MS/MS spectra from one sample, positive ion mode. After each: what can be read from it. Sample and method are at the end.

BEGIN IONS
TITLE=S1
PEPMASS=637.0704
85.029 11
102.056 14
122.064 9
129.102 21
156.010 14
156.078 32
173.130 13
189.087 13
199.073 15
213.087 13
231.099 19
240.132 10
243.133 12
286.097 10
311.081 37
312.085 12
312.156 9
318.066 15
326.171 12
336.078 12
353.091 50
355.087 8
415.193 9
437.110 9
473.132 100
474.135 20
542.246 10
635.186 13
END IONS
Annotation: By mass alone: 102.056 C4H8NO2+, 85.029 C4H5O2+. RT 202 s.

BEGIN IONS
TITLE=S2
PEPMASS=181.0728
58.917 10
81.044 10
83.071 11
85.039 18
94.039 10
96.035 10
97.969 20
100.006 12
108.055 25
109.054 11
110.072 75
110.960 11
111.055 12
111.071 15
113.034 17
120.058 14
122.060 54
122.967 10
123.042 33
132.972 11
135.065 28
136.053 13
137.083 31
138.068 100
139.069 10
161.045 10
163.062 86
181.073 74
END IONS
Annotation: Mass differences fit H2O to 163.062, HNCO to 138.068, CO2 to 137.083. Likely Theobromine, Cn1cnc2c1c(=O)[nH]c(=O)n2C (C7H8N4O2, [M+H]+). Class: Imidazopyrimidines. (p = 0.84). RT 55 s.
Chance of each structure for C7H8N4O2 [M+H]+: Theobromine, Cn1cnc2c1c(=O)[nH]c(=O)n2C, p=84%; something else, p=16%

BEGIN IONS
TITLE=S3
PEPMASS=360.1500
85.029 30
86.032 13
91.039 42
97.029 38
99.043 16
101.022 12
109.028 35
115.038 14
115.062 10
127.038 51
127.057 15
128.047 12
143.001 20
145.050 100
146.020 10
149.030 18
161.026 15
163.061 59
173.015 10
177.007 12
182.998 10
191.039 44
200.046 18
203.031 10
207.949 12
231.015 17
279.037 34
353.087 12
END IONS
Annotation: Likely formula C12H22O11 ([M+NH4]+, ion C12H26NO11+). Class: Organooxygen compounds. (p = 0.84). RT 31 s.

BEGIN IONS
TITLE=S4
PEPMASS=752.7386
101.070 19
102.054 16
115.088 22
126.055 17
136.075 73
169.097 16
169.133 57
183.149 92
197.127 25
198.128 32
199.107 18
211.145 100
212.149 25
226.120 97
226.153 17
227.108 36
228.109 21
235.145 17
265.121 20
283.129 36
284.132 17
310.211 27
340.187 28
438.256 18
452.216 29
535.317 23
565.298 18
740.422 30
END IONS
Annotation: By mass alone: 115.088 C5H11N2O+, 102.054 C4H8NO2+, 101.070 C4H9N2O+. RT 218 s.

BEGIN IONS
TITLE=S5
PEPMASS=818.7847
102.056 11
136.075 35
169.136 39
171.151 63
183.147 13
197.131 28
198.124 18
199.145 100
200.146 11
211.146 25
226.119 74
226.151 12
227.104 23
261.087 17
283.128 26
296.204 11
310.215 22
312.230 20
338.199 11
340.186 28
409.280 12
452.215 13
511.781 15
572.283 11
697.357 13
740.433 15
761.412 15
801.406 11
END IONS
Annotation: By mass alone: 102.056 C4H8NO2+. RT 232 s.

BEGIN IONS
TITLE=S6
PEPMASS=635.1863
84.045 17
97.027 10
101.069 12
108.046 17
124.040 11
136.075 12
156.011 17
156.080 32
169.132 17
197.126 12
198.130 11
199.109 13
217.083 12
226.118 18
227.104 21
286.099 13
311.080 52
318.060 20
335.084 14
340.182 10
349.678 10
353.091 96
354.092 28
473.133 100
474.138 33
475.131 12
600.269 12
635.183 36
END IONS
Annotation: Mass differences fit C6H10O5 to 473.133, C12H20O10 to 311.080. [M+H]+ of C24H34N4O14S; a weak lead is COc1cc(NS(=O)(=O)c2ccc(NC3OC(CO)C(OC4OC(CO)C(O)C(O)C4O)C(O)C3O)cc2)nc(OC)n1 or something close to it. A better scan would help confirm this. (p = 0.69). RT 204 s.
Chance of each structure for C24H34N4O14S [M+H]+: COc1cc(NS(=O)(=O)c2ccc(NC3OC(CO)C(OC4OC(CO)C(O)C(O)C4O)C(O)C3O)cc2)nc(OC)n1, p=69%; something else, p=31%

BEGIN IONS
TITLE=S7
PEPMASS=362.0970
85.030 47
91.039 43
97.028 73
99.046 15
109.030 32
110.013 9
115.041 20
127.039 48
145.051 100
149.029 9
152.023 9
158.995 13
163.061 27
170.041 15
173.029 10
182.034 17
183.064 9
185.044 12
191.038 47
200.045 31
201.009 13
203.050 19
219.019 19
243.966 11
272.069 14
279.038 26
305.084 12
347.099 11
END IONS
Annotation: Mass differences fit C6H10O5 to 200.045, C6H12O6 to 182.034. By mass alone: 85.030 C4H5O2+. RT 33 s.

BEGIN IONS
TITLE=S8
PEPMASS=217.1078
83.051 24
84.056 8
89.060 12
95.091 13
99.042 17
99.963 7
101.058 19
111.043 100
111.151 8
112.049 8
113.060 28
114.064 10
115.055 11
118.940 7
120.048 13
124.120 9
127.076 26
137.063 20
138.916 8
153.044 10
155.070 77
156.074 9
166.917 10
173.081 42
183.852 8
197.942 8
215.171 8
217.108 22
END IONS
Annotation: Fragments: 173.081 C8H13O4+, 155.070 C8H11O3+, 113.060 C6H9O2+, 111.043 C6H7O2+. [M+H]+ of C10H16O5; a weak lead is Lactone G (AA-DEG), O=C1CCCCC(=O)OCCOCCO1 or something close to it. (p = 0.52). RT 194 s.
Chance of each structure: Lactone G (AA-DEG), O=C1CCCCC(=O)OCCOCCO1 as [M+H]+, p=30%; bis(2-hydroxyethyl) hexanedioate, O=C(CCCCC(=O)OCCO)OCCO as [M+H-H2O]+, p=21%; something else, p=49%

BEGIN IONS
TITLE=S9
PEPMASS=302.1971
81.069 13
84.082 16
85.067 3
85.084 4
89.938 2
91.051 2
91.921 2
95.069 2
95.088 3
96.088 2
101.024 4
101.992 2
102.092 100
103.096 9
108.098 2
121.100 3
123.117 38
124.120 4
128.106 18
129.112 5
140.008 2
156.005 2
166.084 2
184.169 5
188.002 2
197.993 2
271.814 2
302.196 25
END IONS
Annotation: Tentatively CC1(C)CC(OC(=O)CCC(=O)O)CC(C)(C)N1CCO (C15H27NO5, [M+H]+). (p = 0.63). RT 61 s.
Chance of each structure for C15H27NO5 [M+H]+: CC1(C)CC(OC(=O)CCC(=O)O)CC(C)(C)N1CCO, p=63%; CC1(C)CC(O)CC(C)(C)N1CCOC(=O)CCC(=O)O, p=5%; CCON1C(C)(C)CC(OC(=O)CCC(=O)O)CC1(C)C, p=4%; CC(O)N1C(C)(C)CC(OC(=O)CCC(=O)O)CC1(C)C, p=3%; something else, p=25%

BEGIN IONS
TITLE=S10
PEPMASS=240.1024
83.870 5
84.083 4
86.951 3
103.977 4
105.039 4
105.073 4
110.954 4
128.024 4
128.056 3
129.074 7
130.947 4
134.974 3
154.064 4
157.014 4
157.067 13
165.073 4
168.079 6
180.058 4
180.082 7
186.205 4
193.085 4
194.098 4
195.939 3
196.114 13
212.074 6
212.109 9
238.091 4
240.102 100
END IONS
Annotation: Mass differences fit CO to 212.109, CO2 to 196.114, CH2O2 to 194.098, C2H4O2 to 180.082. Fragment formulas: 212.109 C14H14NO+, 196.114 C14H14N+, 180.082 C13H10N+. Tentative composition C15H14NO2+. RT 39 s.

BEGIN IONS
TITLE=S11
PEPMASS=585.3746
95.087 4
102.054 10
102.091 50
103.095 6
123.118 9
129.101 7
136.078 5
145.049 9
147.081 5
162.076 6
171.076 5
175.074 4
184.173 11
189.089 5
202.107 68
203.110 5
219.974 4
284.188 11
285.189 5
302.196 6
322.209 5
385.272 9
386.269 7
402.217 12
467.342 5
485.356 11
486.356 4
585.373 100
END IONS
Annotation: Tentative composition C30H53N2O9+. A better scan would help confirm this. (p = 0.73). RT 167 s.

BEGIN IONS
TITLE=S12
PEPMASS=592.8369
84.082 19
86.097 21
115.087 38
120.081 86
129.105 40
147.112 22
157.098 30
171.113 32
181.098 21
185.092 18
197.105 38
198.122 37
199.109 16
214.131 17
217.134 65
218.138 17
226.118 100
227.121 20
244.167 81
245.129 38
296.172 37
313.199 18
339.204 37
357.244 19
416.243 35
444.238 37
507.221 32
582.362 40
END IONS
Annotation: By mass alone: 147.112 C6H15N2O2+, 115.087 C5H11N2O+, 86.097 C5H12N+, 84.082 C5H10N+. RT 242 s.

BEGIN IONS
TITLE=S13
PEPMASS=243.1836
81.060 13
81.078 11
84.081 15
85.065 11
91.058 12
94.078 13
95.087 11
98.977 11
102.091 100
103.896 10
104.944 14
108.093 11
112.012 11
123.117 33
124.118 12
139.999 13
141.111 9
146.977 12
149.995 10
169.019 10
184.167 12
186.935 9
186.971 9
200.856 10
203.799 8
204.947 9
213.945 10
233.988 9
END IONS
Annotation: By mass alone: 95.087 C7H11+, 84.081 C5H10N+. RT 128 s.

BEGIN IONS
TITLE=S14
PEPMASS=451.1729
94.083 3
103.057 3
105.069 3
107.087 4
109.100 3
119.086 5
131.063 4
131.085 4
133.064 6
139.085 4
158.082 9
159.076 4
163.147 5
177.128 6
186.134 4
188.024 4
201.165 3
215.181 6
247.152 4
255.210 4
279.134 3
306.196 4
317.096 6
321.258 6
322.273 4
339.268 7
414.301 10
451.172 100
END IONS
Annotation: Tentative composition C24H28NaO7+. This ion alone may not settle the call. RT 327 s.

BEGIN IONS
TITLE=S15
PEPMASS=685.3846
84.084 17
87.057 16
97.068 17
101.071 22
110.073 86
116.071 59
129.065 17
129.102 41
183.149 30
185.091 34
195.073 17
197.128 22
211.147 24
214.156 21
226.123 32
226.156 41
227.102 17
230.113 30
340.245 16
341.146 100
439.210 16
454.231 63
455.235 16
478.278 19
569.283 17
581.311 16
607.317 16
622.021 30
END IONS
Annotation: By mass alone: 116.071 C5H10NO2+, 101.071 C4H9N2O+, 87.057 C3H7N2O+. RT 263 s.

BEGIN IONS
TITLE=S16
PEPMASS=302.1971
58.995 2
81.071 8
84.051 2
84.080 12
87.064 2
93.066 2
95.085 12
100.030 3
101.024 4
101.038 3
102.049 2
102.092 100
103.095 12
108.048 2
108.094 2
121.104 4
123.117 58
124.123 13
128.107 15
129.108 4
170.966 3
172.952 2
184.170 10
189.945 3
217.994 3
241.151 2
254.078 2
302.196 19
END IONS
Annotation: Tentatively CC1(C)CC(OC(=O)CCC(=O)O)CC(C)(C)N1CCO (C15H27NO5, [M+H]+). (p = 0.63). RT 59 s.
Chance of each structure for C15H27NO5 [M+H]+: CC1(C)CC(OC(=O)CCC(=O)O)CC(C)(C)N1CCO, p=63%; CC1(C)CC(O)CC(C)(C)N1CCOC(=O)CCC(=O)O, p=5%; CCON1C(C)(C)CC(OC(=O)CCC(=O)O)CC1(C)C, p=4%; CC(O)N1C(C)(C)CC(OC(=O)CCC(=O)O)CC1(C)C, p=3%; something else, p=25%

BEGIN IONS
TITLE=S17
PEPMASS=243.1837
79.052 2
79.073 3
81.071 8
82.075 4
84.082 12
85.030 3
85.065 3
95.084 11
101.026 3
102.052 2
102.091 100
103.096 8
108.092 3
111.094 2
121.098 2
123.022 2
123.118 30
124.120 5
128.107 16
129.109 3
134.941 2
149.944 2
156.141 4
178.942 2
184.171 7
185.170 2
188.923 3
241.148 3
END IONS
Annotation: By mass alone: 123.118 C9H15+, 84.082 C5H10N+, 81.071 C6H9+. RT 133 s.

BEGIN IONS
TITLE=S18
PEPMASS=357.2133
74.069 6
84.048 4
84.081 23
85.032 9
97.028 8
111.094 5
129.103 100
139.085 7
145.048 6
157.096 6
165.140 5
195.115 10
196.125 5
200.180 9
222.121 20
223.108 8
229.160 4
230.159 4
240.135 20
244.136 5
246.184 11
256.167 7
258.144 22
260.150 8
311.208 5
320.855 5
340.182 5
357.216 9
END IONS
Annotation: Tentative composition C16H29N4O5+. (p = 0.52). RT 49 s.

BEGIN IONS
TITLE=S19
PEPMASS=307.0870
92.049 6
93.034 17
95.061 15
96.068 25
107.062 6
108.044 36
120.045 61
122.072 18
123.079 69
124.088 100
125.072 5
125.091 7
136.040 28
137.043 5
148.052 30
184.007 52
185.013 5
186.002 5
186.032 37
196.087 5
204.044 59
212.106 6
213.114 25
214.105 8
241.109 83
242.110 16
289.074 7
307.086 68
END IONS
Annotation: Likely Cc1cc(C)nc(NS(=O)(=O)c2ccc(NC=O)cc2)n1 (C13H14N4O3S, [M+H]+). Class: Benzene and substituted derivatives. (p = 0.71). RT 175 s.
Chance of each structure for C13H14N4O3S [M+H]+: Cc1cc(C)nc(NS(=O)(=O)c2ccc(NC=O)cc2)n1, p=71%; something else, p=29%

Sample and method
Sample origin: Homo sapiens
Instrument: maXis
Method: RPLC positive mode, maXis impact HD
Material: breast milk
Data set: human breast milk metabolomics (positive mode)
Tags: breast milk, prenatal, drugs
MassIVE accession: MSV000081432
